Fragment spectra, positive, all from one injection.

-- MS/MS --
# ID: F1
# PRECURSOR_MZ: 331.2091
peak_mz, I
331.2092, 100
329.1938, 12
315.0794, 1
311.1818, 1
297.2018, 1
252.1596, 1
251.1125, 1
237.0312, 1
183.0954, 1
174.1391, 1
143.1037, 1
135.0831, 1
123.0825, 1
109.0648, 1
Tentative formulas, best first: C21H31OS+ (34% of fragment height). Low-mass fragments fit 109.0648 C7H9O+. Eluted at 3.1 min.

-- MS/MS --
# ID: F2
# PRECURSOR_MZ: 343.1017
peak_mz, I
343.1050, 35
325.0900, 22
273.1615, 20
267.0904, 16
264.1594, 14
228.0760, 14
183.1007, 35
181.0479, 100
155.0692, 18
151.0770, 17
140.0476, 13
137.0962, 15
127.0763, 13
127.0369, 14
Tentative composition C15H19O9+. Eluted at 3.1 min.

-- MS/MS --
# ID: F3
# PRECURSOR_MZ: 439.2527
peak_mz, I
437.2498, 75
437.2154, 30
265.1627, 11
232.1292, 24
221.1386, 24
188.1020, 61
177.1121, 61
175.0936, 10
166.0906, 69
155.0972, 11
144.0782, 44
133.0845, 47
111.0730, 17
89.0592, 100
Low-mass fragments fit 89.0592 C4H9O2+. Possible markers: 89.0592 (polyethylene glycol unit). Eluted at 3.2 min.

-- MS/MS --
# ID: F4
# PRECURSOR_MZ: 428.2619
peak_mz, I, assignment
426.2567, 10, 
265.1702, 10, 
243.1502, 18, 
221.1400, 12, C13H19NO2+•
199.1261, 23, 
177.1124, 87, C8H17O4+
164.1010, 10, 
155.0979, 31, 
146.0957, 19, C10H12N+
133.0860, 100, C6H13O3+
124.0792, 22, 
102.0647, 18, 
89.0595, 88, C4H9O2+
80.0548, 21, 
Tentative composition C22H38NO7+. This scan alone may not settle the call. Eluted at 3.2 min.

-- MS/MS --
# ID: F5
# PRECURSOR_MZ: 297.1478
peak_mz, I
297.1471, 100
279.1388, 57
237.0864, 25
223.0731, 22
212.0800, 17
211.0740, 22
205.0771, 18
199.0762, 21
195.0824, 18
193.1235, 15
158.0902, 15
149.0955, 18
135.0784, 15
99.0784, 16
Tentative composition C19H21O3+. Eluted at 3.2 min.

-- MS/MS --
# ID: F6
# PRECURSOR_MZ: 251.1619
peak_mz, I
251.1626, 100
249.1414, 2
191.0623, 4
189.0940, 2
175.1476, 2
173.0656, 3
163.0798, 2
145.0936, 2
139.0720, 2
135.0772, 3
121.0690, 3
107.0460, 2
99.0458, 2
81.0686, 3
Tentative composition C13H24NaO3+. Eluted at 3.2 min.

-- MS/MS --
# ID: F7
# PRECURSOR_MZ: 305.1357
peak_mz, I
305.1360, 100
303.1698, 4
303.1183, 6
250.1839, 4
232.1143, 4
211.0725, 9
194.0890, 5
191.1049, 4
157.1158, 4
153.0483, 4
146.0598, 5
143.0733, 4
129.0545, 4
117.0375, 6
Tentative composition C15H22NaO5+. This scan alone may not settle the call. Eluted at 3.2 min.

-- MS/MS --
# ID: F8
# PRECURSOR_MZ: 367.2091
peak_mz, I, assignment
367.2089, 100, C18H32NaO6+ (precursor)
365.1920, 19, 
349.1949, 5, 
348.1066, 2, 
347.2020, 1, 
310.1740, 1, 
309.1677, 11, C15H26NaO5+ (C3H6O lost)
293.1375, 4, 
291.1526, 4, 
252.1293, 3, 
251.1254, 28, C12H20NaO4+ (C6H12O2 lost)
231.1506, 2, 
167.0690, 2, 
99.0438, 2, C5H7O2+
The ion is C18H32NaO6+. This scan alone may not settle the call. Eluted at 3.2 min.

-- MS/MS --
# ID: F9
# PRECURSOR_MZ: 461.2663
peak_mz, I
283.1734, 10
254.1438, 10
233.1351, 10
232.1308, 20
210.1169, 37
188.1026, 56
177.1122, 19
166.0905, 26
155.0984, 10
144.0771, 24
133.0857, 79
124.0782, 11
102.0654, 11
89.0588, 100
Low-mass fragments fit 133.0857 C6H13O3+, 102.0654 C3H8N3O+. Possible markers: 133.0857 (polyethylene glycol unit). Eluted at 3.2 min.

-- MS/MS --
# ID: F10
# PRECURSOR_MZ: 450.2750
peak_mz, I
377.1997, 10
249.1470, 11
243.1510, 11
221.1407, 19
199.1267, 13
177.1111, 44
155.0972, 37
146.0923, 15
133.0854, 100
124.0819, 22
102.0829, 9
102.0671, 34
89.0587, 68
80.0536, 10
Low-mass fragments fit 146.0923 C5H12N3O2+. Eluted at 3.2 min.

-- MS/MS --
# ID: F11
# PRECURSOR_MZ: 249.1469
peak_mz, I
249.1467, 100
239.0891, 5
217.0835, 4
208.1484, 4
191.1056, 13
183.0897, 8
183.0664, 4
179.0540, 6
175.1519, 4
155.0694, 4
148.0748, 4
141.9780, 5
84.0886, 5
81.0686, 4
Unknown. Eluted at 3.2 min.

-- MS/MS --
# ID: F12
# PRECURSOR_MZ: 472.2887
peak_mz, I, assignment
470.2776, 8, 
469.2771, 22, 
243.1461, 9, 
221.1396, 23, 
199.1244, 24, 
177.1122, 54, C8H17O4+
155.0994, 30, 
146.0944, 18, 
134.0891, 12, 
133.0852, 100, C6H13O3+
124.0808, 10, 
89.0595, 55, C4H9O2+
87.0435, 12, C4H7O2+
80.0543, 13, 
Tentative composition C24H42NO8+. This scan alone may not settle the call. Eluted at 3.3 min.

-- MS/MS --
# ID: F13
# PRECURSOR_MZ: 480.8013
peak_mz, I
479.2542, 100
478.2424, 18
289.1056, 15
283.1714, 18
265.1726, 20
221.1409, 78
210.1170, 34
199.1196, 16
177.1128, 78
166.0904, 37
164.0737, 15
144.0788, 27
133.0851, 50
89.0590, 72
Low-mass fragments fit 89.0590 C4H9O2+. Possible markers: 89.0590 (polyethylene glycol unit). Eluted at 3.3 min.

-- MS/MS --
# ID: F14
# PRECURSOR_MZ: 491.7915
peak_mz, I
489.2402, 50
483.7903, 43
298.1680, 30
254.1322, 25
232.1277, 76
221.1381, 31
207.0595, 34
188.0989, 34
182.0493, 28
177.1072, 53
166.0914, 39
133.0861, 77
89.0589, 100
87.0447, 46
Low-mass fragments fit 133.0861 C6H13O3+, 89.0589 C4H9O2+. Possible markers: 133.0861 (polyethylene glycol unit), 89.0589 (polyethylene glycol unit). Eluted at 3.3 min.

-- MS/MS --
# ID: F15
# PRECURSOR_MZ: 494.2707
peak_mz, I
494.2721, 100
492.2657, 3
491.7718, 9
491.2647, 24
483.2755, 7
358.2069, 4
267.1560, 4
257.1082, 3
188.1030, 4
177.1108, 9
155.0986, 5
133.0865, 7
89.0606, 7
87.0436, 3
Tentative composition C24H41NNaO8+. This ion alone may not settle the call. Eluted at 3.3 min.

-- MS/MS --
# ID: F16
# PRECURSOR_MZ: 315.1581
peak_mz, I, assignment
298.1524, 8, 
297.1471, 14, C19H21O3+ (H2O lost)
280.1393, 23, 
279.1381, 100, C19H19O2+ (2 H2O lost)
241.0869, 17, 
237.0937, 14, 
225.0893, 24, 
223.0751, 7, 
213.0912, 6, C14H13O2+ (C5H10O2 lost)
212.0799, 8, 
211.0746, 97, C14H11O2+ (C5H12O2 lost)
199.0754, 17, C13H11O2+ (C6H12O2 lost)
131.0481, 4, C9H7O+ (C10H16O3 lost)
123.0402, 4, 
Tentative composition C19H23O4+. This scan alone may not settle the call. Eluted at 3.3 min.

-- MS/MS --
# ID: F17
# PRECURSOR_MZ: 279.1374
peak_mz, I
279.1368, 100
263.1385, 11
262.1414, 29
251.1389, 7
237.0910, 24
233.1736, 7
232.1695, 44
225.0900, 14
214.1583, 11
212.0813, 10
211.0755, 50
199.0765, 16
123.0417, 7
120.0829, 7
Tentative composition C19H19O2+. Eluted at 3.3 min.

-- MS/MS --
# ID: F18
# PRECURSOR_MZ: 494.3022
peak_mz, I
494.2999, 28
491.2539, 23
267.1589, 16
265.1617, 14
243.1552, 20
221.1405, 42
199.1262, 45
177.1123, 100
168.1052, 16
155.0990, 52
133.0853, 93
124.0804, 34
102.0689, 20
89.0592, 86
Low-mass fragments fit 89.0592 C4H9O2+. Possible markers: 89.0592 (polyethylene glycol unit). Eluted at 3.3 min.

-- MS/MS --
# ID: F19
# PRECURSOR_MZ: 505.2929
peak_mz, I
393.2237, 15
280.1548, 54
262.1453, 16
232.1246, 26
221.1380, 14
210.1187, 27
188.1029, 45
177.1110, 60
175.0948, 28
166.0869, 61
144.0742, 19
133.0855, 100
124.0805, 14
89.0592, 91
Low-mass fragments fit 89.0592 C4H9O2+. Possible markers: 89.0592 (polyethylene glycol unit). Eluted at 3.3 min.

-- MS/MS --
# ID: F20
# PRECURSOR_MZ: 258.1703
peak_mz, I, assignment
258.1693, 32, C13H24NO4+ (precursor)
241.1530, 5, 
240.1562, 6, 
239.1577, 6, 
228.0674, 4, 
177.0586, 4, 
155.1062, 100, C9H15O2+ (C4H9NO2 lost)
137.0934, 16, 
109.0996, 11, 
104.0691, 31, 
101.0545, 4, 
93.0683, 4, 
87.0446, 6, C4H7O2+ (C9H17NO2 lost)
86.0586, 17, 
The ion is C13H24NO4+. This scan alone may not settle the call. Eluted at 3.3 min.

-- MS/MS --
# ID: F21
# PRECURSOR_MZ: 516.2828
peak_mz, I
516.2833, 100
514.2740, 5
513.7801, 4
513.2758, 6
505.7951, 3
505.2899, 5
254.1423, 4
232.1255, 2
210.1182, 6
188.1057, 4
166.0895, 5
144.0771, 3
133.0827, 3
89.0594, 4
Tentative composition C22H46NO10S+. This scan alone may not settle the call. Eluted at 3.3 min.

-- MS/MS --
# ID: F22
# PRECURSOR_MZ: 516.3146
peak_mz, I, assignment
513.7752, 14, 
513.2713, 18, 
283.1755, 10, C12H27O7+
239.1491, 8, C10H23O6+
221.1416, 22, C13H19NO2+•
199.1248, 25, 
177.1130, 48, 
168.1080, 19, 
155.1006, 32, 
146.0947, 10, 
133.0853, 100, C6H13O3+
124.0812, 8, 
89.0591, 59, C4H9O2+
87.0441, 13, C4H7O2+
Tentative composition C26H46NO9+. This scan alone may not settle the call. Eluted at 3.3 min.

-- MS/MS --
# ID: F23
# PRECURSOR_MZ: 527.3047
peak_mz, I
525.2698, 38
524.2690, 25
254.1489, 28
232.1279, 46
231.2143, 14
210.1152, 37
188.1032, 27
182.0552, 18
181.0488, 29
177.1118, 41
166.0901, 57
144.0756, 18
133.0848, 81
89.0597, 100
Tentative composition C24H47O12+. This scan alone may not settle the call. Eluted at 3.3 min.

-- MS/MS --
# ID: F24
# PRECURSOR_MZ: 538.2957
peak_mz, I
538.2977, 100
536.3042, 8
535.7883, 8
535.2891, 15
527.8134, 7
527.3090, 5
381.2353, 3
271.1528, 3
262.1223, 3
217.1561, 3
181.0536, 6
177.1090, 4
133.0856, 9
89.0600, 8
Tentative composition C26H45NNaO9+. This ion alone may not settle the call. Eluted at 3.3 min.

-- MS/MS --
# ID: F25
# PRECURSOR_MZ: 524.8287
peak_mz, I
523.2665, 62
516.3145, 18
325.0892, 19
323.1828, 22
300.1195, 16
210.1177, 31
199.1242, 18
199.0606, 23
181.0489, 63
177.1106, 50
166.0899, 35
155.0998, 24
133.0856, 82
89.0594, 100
Low-mass fragments fit 133.0856 C6H13O3+, 89.0594 C4H9O2+. Possible markers: 133.0856 (polyethylene glycol unit), 89.0594 (polyethylene glycol unit). Eluted at 3.4 min.

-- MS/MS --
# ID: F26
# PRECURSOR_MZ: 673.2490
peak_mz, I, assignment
343.1562, 4, 
343.1042, 19, 
331.1537, 9, C19H23O5+
327.1565, 4, 
325.0938, 5, 
314.0923, 6, 
313.0933, 38, 
199.0580, 10, 
182.0520, 11, 
181.0500, 100, C9H9O4+
170.0546, 4, 
169.0520, 10, 
151.0386, 80, C8H7O3+
137.0607, 9, 
C34H41O14+; most likely C34H40O14 as [M+H]+. No structure assigned. Class: Tannins. This scan alone may not settle the call. Eluted at 3.4 min.

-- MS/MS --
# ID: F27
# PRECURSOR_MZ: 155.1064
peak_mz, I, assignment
155.1069, 100, C9H15O2+ (precursor)
138.0994, 5, 
137.0962, 41, C9H13O+ (H2O lost)
127.1109, 9, C8H15O+ (CO lost)
119.0855, 13, C9H11+ (2 H2O lost)
109.1016, 26, C8H13+ (CH2O2 lost)
101.0595, 5, C5H9O2+ (C4H6 lost)
99.0804, 10, C6H11O+ (C3H4O lost)
99.0423, 5, 
95.0843, 46, 
95.0480, 6, 
93.0698, 15, C7H9+ (C2H6O2 lost)
91.0571, 4, 
85.0272, 13, 
C9H15O2+; most likely C9H14O2 as [M+H]+. No structure assigned. Eluted at 3.4 min.
Structure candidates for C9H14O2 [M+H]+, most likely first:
- 0.07 5-pent-1-enyloxolan-2-one, CCCC=CC1CCC(=O)O1
- 0.04 5-(3-methylbut-1-enyl)oxolan-2-one, CC(C)C=CC1CCC(=O)O1
- 0.89 something else

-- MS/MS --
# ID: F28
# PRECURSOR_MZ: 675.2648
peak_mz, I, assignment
343.1053, 10, 
331.1557, 7, 
327.1587, 7, C20H23O4+
314.0993, 6, 
313.0904, 33, C14H17O8+
295.0822, 6, C14H15O7+
199.0578, 4, 
182.0487, 4, 
181.0492, 54, C9H9O4+
169.0495, 16, C8H9O4+
163.0728, 4, 
152.0409, 10, 
151.0389, 100, C8H7O3+
137.0606, 6, 
[M+H]+ of C34H42O14; a weak lead is COc1cc(CC(CO)C(CO)Cc2ccc(OC3OC(COC(=O)c4ccc(O)c(OC)c4)C(O)C(O)C3O)c(OC)c2)ccc1O or something close to it. Class: Lignan glycosides. Eluted at 3.4 min.
Structure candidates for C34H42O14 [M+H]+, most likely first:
- 0.58 COc1cc(CC(CO)C(CO)Cc2ccc(OC3OC(COC(=O)c4ccc(O)c(OC)c4)C(O)C(O)C3O)c(OC)c2)ccc1O
- 0.42 something else

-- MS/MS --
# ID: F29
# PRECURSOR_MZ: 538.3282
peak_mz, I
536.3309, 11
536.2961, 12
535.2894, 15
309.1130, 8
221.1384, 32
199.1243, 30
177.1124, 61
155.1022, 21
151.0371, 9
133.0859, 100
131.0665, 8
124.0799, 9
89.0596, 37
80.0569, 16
Low-mass fragments fit 133.0859 C6H13O3+, 89.0596 C4H9O2+. Possible markers: 133.0859 (polyethylene glycol unit), 89.0596 (polyethylene glycol unit). Eluted at 3.4 min.
